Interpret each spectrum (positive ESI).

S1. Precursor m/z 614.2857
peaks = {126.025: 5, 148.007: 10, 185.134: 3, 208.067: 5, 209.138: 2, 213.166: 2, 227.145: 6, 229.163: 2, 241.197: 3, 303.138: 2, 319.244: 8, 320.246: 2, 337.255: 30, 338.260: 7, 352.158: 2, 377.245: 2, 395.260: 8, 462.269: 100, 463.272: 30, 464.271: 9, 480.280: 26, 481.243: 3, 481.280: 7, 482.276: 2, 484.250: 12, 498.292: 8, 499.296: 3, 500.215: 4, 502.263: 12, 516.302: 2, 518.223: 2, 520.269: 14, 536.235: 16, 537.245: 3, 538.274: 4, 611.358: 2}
C26H49N2O10S2+; most likely C26H45NO10S2 as [M+NH4]+. No structure assigned. The selected precursor is its M+1 isotope peak. Elutes at 4.1 min.

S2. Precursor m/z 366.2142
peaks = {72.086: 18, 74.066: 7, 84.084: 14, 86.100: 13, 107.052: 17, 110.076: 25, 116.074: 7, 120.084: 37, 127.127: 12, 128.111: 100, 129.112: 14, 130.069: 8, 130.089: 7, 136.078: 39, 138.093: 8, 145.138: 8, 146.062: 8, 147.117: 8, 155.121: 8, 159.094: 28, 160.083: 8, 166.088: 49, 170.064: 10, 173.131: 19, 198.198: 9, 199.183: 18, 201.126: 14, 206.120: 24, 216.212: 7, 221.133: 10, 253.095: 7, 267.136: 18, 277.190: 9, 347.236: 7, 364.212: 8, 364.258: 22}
By mass alone: 138.093 C8H12NO+. No confident formula. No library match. Elutes at 3.2 min.

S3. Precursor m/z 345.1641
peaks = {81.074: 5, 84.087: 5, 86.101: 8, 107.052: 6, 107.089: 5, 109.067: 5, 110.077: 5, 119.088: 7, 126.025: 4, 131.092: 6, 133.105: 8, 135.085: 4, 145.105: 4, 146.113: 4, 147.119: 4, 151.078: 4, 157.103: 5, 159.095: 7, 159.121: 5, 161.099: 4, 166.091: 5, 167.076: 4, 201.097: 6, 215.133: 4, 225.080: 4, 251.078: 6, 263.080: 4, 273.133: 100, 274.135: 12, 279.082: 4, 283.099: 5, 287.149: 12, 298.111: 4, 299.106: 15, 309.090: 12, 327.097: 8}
Formula candidates: C19H25N2O2S+ 0.12. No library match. Elutes at 3.9 min.

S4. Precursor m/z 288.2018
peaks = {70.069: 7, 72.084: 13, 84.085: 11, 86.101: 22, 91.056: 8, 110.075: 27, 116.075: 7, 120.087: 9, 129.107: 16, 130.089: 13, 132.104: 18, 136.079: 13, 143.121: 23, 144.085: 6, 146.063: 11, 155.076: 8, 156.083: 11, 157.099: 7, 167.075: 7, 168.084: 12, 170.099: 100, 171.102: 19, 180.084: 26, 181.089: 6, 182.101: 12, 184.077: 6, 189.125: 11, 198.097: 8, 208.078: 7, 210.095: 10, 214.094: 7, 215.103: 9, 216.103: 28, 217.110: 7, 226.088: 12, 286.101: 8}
By mass alone: 132.104 C6H14NO2+. No confident formula. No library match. Elutes at 3.0 min.

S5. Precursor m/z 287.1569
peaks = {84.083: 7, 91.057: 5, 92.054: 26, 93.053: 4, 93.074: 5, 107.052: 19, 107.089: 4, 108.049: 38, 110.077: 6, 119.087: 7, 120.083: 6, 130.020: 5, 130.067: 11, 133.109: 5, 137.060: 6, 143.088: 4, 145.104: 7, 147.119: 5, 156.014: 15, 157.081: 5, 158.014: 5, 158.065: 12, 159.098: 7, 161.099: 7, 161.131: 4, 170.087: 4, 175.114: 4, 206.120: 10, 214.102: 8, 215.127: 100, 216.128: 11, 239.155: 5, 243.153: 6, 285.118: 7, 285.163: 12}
By mass alone: 130.067 C9H8N+, 119.087 C9H11+. No confident formula. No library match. Elutes at 3.6 min.

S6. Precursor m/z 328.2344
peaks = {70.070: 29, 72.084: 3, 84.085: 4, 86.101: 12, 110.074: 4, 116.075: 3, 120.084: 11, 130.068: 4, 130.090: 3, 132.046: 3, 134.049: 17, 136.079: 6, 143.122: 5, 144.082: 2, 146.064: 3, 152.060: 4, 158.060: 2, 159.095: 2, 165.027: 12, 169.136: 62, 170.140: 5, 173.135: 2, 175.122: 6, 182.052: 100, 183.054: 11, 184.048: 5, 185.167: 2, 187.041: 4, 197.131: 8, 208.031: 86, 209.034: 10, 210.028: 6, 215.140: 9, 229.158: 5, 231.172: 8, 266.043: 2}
Tentative composition C14H34NO7+. The call may need more than this one scan. Some main peaks are unassigned, so the spectrum may be mixed. Elutes at 3.1 min.

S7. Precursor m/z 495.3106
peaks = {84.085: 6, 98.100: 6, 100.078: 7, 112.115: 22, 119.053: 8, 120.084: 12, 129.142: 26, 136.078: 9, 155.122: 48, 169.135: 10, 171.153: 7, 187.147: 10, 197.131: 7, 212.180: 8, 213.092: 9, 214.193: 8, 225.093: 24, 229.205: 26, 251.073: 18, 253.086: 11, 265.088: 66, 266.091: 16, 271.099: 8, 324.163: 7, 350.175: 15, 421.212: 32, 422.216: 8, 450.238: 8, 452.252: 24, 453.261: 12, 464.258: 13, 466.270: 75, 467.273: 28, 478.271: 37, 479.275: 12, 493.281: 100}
Mass differences fit C3H6 to 453.261. By mass alone: 100.078 C5H10NO+. No confident formula. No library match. Elutes at 3.3 min.

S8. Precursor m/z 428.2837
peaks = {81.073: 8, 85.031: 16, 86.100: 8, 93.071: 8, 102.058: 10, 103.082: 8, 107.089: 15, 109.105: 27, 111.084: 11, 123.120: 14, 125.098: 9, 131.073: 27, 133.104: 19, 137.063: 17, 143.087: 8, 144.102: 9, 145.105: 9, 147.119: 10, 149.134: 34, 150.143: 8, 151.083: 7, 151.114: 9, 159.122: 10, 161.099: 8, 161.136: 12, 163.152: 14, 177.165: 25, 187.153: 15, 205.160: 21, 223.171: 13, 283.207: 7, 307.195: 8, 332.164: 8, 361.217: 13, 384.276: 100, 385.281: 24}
Tentative composition C19H42NO9+. Another ion of the same compound would help confirm this. Some main peaks are unassigned, so the spectrum may be mixed. Elutes at 4.3 min.

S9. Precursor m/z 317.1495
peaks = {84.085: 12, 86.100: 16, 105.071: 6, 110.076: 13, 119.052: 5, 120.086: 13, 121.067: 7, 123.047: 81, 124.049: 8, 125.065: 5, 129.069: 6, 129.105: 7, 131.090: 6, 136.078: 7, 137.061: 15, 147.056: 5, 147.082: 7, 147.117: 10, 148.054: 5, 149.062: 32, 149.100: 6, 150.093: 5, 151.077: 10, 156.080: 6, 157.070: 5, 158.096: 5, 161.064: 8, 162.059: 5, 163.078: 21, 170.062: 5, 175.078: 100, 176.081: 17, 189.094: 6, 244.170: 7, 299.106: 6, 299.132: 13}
[M+Na]+ of C15H22N2O4; a weak lead is H-Tyr-Ile-OH, CCC(C)C(NC(=O)C(N)Cc1ccc(O)cc1)C(=O)O or something close to it. Another ion of the same compound would help confirm this. Elutes at 3.2 min.
Peaks:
- 105.071 C8H9+
- 121.067 C8H9O+
- 137.061 C8H9O2+
- 147.056 C8H7N2O+
- 147.082 C10H11O+
- 147.117 C11H15+
- 149.062 C9H9O2+
- 150.093 C9H12NO+
- 151.077 C9H11O2+
- 158.096 C9H13NNa+
- 163.078 C10H11O2+
- 170.062 C11H8NO+
- 175.078 C11H11O2+

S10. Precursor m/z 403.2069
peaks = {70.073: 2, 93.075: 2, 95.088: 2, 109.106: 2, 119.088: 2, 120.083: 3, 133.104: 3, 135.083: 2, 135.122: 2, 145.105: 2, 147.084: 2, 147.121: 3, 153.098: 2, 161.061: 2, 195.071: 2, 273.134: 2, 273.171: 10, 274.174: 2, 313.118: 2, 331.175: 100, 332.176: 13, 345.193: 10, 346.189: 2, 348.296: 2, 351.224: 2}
Tentative composition C21H32NaO6+. Another ion of the same compound would help confirm this. Some main peaks are unassigned, so the spectrum may be mixed. Elutes at 4.3 min.

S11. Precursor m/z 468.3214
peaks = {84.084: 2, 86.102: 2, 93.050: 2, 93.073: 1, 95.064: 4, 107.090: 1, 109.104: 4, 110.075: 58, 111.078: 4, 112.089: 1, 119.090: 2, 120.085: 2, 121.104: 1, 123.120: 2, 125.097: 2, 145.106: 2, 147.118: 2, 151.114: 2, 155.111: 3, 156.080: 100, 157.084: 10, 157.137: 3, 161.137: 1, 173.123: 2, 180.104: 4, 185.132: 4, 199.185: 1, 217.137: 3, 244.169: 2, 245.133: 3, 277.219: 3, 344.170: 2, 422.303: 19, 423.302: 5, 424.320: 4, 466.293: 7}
[M+H]+ of C28H41N3O3; a weak lead is CCC=CCC=CCC=CCC=CCC=CCCCCCC(=O)NC(Cc1ncc[nH]1)C(=O)O or something close to it. A better scan would help confirm this. Elutes at 4.3 min.
Structure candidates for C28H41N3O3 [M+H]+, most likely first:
- CCC=CCC=CCC=CCC=CCC=CCCCCCC(=O)NC(Cc1ncc[nH]1)C(=O)O, p=0.18
- not listed, p=0.82
Peaks:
- 185.132 C14H17+
- 423.302 C27H39N2O2+

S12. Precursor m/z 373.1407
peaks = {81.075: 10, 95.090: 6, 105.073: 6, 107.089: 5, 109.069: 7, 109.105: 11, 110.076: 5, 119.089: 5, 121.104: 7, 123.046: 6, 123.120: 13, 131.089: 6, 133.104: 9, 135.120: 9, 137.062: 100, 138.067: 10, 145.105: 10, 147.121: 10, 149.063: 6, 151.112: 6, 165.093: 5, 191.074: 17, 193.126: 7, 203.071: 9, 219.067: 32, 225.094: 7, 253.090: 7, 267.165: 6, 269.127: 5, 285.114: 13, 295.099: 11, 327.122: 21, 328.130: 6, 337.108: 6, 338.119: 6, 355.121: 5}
Probably not a sample metabolite as such: calcium adduct ion, CaC12H29O10+. Elutes at 4.1 min.

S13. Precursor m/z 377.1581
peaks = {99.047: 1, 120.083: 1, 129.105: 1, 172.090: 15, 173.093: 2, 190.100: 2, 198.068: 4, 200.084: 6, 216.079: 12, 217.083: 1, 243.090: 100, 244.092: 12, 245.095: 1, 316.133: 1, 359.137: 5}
No confident formula. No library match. Elutes at 3.1 min.

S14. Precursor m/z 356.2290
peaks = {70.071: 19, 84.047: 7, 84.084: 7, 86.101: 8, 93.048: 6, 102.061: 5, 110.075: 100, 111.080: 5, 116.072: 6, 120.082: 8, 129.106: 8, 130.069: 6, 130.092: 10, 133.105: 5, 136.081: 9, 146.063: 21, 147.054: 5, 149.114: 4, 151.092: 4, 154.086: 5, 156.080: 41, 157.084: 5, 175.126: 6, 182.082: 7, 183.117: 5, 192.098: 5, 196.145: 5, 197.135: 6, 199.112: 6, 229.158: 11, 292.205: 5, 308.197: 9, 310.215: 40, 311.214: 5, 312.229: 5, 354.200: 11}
By mass alone: 120.082 C8H10N+, 116.072 C5H10NO2+. No confident formula. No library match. Elutes at 2.9 min.

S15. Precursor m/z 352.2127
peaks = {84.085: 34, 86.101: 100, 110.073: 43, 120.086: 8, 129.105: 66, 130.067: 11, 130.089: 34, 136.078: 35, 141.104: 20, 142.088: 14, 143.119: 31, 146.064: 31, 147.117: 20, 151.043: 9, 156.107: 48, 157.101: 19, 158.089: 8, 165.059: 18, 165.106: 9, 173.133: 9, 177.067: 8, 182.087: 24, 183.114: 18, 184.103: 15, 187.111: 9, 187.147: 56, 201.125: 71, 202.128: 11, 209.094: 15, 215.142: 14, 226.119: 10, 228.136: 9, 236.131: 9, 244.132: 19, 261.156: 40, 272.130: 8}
By mass alone: 142.088 C7H12NO2+, 130.067 C9H8N+. No confident formula. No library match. Elutes at 2.9 min.

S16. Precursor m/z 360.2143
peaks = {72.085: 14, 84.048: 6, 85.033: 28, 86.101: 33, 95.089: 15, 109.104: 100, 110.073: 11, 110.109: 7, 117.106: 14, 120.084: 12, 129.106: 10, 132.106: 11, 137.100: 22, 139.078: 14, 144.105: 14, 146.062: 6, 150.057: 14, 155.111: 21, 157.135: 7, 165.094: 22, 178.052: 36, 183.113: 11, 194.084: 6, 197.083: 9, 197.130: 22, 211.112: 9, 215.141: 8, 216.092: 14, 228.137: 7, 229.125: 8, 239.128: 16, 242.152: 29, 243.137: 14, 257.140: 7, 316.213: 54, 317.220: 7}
The ion is C16H30N3O6+. A better scan would help confirm this. Some main peaks are unassigned, so the spectrum may be mixed. Elutes at 3.0 min.

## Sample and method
Organism or sample type: Mus musculus
Instrument: impact
Extract: 50% methanol
Latitude and longitude as deposited: 32.84 N, 117.26 W
Infection phase: post
Material: feces
Treatment: uninfected control
Time: day 3 post-infection
Health: healthy
Method: LC-MS C18 positive ESI, maXis Impact
Tags: Chagas, fecal, Trypanosoma cruzi
